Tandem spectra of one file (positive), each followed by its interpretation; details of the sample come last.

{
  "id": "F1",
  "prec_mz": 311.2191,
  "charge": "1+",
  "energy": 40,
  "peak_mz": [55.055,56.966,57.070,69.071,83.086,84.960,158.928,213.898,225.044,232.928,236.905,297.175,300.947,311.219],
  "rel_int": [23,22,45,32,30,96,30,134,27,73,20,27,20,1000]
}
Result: Small ions: 83.086 C6H11+, 69.071 C5H9+, 57.070 C4H9+, 55.055 C4H7+. Retention time: 11.5 min.

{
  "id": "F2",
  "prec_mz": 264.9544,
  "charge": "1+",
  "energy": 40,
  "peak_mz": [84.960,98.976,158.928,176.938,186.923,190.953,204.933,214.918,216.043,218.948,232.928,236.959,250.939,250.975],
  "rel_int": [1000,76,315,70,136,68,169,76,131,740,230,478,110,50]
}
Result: Reads as inorganic or metal-containing ion. Estimated probability 0.80. Retention time: 11.5 min.

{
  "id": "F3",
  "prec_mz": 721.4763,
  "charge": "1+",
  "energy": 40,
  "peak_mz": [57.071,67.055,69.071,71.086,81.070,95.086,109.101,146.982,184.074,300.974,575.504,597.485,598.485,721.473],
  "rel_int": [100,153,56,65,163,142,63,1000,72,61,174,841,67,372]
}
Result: Small ions: 109.101 C8H13+, 95.086 C7H11+, 81.070 C6H9+, 71.086 C5H11+, 69.071 C5H9+, 67.055 C5H7+, 57.071 C4H9+. Retention time: 11.6 min.

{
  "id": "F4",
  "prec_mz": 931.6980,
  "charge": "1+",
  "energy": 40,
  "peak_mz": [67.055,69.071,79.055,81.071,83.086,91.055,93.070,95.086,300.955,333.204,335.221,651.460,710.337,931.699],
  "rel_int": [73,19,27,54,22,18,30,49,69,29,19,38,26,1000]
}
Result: Best ion formula, uncertain: C57H96NaO8+. Estimated probability 0.58. Retention time: 11.6 min.
Peak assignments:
- 67.055 = C5H7+
- 69.071 = C5H9+
- 79.055 = C6H7+
- 81.071 = C6H9+
- 83.086 = C6H11+
- 91.055 = C7H7+
- 93.070 = C7H9+
- 95.086 = C7H11+
- 333.204 = C18H30NaO4+
- 335.221 = C18H32NaO4+
- 651.460 = C39H64NaO6+
- 931.699 = precursor

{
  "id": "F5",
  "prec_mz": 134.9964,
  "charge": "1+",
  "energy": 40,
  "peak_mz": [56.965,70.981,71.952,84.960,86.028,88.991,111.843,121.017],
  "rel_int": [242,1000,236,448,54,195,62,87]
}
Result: Reads as inorganic or metal-containing ion. Estimated probability 0.80. Retention time: 11.5 min.

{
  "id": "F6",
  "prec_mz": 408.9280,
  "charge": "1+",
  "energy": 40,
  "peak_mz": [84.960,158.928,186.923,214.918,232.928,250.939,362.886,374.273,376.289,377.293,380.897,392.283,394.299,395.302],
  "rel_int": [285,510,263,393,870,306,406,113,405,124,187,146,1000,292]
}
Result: Reads as inorganic or metal-containing ion. This scan alone may not settle the call. Estimated probability 0.78. The spectrum may be mixed. Retention time: 11.5 min.

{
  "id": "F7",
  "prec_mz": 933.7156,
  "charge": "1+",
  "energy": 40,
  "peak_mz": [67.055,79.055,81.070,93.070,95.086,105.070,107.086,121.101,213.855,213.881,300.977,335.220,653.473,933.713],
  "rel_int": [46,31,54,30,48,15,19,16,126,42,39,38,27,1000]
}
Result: Small ions: 121.101 C9H13+, 107.086 C8H11+, 105.070 C8H9+, 95.086 C7H11+, 93.070 C7H9+, 81.070 C6H9+, 79.055 C6H7+, 67.055 C5H7+. Retention time: 11.6 min.

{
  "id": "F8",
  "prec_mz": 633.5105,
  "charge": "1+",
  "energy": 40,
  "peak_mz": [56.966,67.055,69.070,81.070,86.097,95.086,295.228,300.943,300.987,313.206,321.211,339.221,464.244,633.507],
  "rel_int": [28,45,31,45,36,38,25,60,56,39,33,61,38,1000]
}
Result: Small ions: 95.086 C7H11+, 86.097 C5H12N+, 81.070 C6H9+, 69.070 C5H9+, 67.055 C5H7+. Commonly read as 86.097 (leucine or isoleucine immonium), though other structures fit. Retention time: 11.5 min.

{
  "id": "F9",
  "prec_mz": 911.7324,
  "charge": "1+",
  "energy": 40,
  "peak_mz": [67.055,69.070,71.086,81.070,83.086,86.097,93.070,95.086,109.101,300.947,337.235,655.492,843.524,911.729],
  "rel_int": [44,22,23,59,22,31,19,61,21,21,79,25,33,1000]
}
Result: Small ions: 109.101 C8H13+, 95.086 C7H11+, 93.070 C7H9+, 86.097 C5H12N+, 83.086 C6H11+, 81.070 C6H9+, 71.086 C5H11+, 69.070 C5H9+, 67.055 C5H7+. Commonly read as 86.097 (leucine or isoleucine immonium), though other structures fit. Retention time: 11.6 min.

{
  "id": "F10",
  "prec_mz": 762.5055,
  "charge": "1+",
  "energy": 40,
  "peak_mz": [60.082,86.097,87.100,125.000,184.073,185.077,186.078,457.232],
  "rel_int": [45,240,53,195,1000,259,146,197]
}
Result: Best ion formula, uncertain: C41H74NNaO8P+. Likely class: Glycerophospholipids. Estimated probability 0.78. The spectrum may be mixed. Retention time: 11.6 min.
Peak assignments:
- 60.082 = C3H10N+
- 86.097 = C5H12N+
- 457.232 = C21H39NaO7P+

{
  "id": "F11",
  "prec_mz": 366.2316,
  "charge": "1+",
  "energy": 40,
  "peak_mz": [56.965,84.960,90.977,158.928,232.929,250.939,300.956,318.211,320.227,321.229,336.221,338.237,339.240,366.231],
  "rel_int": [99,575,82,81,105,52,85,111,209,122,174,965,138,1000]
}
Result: Mass differences fit CO to 338.237, CH2O to 336.221, CH2O2 to 320.227. Retention time: 11.5 min.

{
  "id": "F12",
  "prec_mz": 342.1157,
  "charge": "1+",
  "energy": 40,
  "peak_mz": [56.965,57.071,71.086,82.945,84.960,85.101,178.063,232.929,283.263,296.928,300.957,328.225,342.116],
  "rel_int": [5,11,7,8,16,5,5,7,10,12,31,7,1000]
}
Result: Small ions: 85.101 C6H13+, 71.086 C5H11+, 57.071 C4H9+. Retention time: 11.5 min.

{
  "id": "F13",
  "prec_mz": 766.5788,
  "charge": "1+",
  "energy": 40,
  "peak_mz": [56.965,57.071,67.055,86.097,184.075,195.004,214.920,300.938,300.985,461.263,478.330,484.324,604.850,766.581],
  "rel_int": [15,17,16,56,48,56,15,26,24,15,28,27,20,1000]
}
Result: Small ions: 86.097 C5H12N+, 67.055 C5H7+, 57.071 C4H9+. Retention time: 11.6 min.

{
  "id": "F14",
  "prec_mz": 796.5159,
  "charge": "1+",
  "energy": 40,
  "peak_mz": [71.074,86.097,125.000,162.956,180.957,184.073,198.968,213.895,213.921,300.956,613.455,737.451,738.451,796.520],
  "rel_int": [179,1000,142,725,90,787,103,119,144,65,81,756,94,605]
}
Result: Small ions: 86.097 C5H12N+. Retention time: 11.5 min.

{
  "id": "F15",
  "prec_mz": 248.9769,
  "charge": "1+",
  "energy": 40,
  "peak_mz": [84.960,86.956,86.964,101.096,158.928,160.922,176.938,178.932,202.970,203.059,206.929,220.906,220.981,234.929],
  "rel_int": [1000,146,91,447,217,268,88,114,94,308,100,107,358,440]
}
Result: Reads as inorganic or metal-containing ion. Estimated probability 0.80. The spectrum may be mixed. Retention time: 11.6 min.

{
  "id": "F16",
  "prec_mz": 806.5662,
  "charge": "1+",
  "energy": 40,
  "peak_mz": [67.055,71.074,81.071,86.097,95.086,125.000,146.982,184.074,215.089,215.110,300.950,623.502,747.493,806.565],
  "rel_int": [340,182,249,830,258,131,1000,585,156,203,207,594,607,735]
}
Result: Likely formula C44H82NO8P ([M+Na]+, ion C44H82NNaO8P+). Likely class: Glycerophospholipids. Estimated probability 0.81. Retention time: 11.5 min.
Peak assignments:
- 67.055 = C5H7+
- 81.071 = C6H9+
- 86.097 = C5H12N+
- 95.086 = C7H11+
- 146.982 = C2H5NaO4P+
- 215.089 = C8H16NaO5+
- 747.493 = C41H73NaO8P+ loss of C3H9N
- 806.565 = precursor

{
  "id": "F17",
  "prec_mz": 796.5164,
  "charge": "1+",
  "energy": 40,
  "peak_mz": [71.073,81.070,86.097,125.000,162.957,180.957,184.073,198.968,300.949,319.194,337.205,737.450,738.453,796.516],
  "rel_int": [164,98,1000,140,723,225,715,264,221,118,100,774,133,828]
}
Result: Small ions: 86.097 C5H12N+, 81.070 C6H9+. Retention time: 11.6 min.

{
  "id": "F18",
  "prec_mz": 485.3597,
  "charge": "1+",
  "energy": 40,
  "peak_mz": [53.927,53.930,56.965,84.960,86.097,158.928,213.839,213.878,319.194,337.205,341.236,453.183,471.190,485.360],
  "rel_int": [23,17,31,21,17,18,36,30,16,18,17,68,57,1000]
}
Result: Small ions: 86.097 C5H12N+. Commonly read as 86.097 (leucine or isoleucine immonium), though other structures fit. Retention time: 11.6 min.

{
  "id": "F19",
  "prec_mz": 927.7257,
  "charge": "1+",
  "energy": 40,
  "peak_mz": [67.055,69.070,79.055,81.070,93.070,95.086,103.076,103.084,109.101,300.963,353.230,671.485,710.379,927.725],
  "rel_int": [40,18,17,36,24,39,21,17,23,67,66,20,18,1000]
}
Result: Best ion formula, uncertain: C55H100NaO9+. Estimated probability 0.73. Retention time: 11.6 min.
Peak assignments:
- 67.055 = C5H7+
- 69.070 = C5H9+
- 79.055 = C6H7+
- 81.070 = C6H9+
- 93.070 = C7H9+
- 95.086 = C7H11+
- 103.076 = C5H11O2+
- 109.101 = C8H13+
- 353.230 = C18H34NaO5+
- 671.485 = C39H68NaO7+
- 927.725 = precursor

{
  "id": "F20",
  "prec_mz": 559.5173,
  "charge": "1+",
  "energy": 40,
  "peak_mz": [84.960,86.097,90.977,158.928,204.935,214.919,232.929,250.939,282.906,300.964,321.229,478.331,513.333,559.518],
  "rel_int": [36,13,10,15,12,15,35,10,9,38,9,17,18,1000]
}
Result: Reads as inorganic or metal-containing ion. This scan alone may not settle the call. Estimated probability 0.78. Retention time: 11.6 min.

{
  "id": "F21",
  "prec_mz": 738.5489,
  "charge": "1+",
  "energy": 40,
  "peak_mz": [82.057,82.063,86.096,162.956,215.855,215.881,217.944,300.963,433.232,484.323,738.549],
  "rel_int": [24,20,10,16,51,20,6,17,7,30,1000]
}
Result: Best ion formula, uncertain: C40H77NNaO9+. This scan alone may not settle the call. Retention time: 11.5 min.

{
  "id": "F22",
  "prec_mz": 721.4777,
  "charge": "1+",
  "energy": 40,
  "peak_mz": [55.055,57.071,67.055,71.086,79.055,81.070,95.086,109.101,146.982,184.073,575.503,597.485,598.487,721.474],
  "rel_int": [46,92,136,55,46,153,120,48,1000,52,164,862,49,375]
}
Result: Tentative formulas, best first: C39H71NaO8P+ (98% of fragment height). Top candidate: [M+Na]+ of C39H71O8P. If C39H71NaO8P+: peaks explained: 597.485 C37H66NaO4+, 146.982 C2H5NaO4P+, 109.101 C8H13+, 95.086 C7H11+, 81.070 C6H9+, 79.055 C6H7+, 71.086 C5H11+, 67.055 C5H7+, 57.071 C4H9+, 55.055 C4H7+. Retention time: 11.5 min.

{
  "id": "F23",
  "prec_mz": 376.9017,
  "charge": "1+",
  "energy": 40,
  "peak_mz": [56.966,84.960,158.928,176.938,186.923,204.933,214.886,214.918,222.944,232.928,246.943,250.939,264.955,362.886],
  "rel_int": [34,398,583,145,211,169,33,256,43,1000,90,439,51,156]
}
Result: Reads as inorganic or metal-containing ion. Estimated probability 0.80. The spectrum may be mixed. Retention time: 11.5 min.

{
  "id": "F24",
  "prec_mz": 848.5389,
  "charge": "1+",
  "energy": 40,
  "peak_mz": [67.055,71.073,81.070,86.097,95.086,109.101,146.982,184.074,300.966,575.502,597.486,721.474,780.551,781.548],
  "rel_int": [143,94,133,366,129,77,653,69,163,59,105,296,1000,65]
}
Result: Small ions: 109.101 C8H13+, 95.086 C7H11+, 86.097 C5H12N+, 81.070 C6H9+, 67.055 C5H7+. Retention time: 11.6 min.

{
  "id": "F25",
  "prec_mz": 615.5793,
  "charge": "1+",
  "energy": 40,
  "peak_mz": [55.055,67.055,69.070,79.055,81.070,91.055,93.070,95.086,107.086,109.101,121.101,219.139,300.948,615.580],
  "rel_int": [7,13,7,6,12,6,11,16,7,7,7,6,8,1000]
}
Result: Likely CCCCCCCCCCCCCCCCCC(=O)NCCNC(=O)CCCCCCCCCCCCCCCCC or a close isomer (C38H76N2O2, [M+Na]+). Likely class: Fatty Acyls. This ion alone may not settle the call. Estimated probability 0.71. Retention time: 11.5 min.
Peak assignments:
- 55.055 = C4H7+
- 67.055 = C5H7+
- 69.070 = C5H9+
- 79.055 = C6H7+
- 81.070 = C6H9+
- 91.055 = C7H7+
- 93.070 = C7H9+
- 95.086 = C7H11+
- 107.086 = C8H11+
- 109.101 = C8H13+
- 121.101 = C9H13+
- 615.580 = precursor

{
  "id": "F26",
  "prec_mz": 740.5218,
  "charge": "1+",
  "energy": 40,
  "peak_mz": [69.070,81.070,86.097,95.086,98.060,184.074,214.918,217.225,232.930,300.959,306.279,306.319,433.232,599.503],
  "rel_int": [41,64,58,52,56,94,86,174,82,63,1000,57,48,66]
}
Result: Best ion formula, uncertain: C41H75NO8P+. Likely class: Glycerophospholipids. Estimated probability 0.76. Retention time: 11.5 min.
Peak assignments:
- 69.070 = C5H9+
- 81.070 = C6H9+
- 86.097 = C5H12N+
- 95.086 = C7H11+
- 98.060 = C5H8NO+
- 184.074 = C5H15NO4P+
- 306.279 = C20H36NO+

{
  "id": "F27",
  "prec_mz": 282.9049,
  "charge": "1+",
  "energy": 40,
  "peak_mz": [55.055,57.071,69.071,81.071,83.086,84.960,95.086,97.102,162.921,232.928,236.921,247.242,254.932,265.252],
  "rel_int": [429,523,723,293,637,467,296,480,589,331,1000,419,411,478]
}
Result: Small ions: 81.071 C6H9+, 69.071 C5H9+, 57.071 C4H9+, 55.055 C4H7+. The spectrum may be mixed. Retention time: 11.5 min.

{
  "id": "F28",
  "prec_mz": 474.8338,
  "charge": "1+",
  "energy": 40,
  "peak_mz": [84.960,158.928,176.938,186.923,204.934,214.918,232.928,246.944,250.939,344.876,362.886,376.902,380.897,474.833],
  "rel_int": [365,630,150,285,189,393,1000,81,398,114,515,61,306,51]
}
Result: Reads as inorganic or metal-containing ion. Estimated probability 0.80. Retention time: 11.6 min.

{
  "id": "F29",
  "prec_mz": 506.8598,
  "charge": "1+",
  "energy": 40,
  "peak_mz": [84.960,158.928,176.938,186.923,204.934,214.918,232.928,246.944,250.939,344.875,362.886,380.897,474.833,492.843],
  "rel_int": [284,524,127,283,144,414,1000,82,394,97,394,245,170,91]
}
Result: Reads as inorganic or metal-containing ion. Estimated probability 0.80. Retention time: 11.5 min.

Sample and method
Sample origin: Triticum aestivum
Instrument: Thermo Q Exactive HF-X Orbitrap
This injection: material: grain; extract: 80% methanol; method: positive polarity, C18; strain: Zhoumai 22; sample source: wheat grains; cultivar: ZM22
Data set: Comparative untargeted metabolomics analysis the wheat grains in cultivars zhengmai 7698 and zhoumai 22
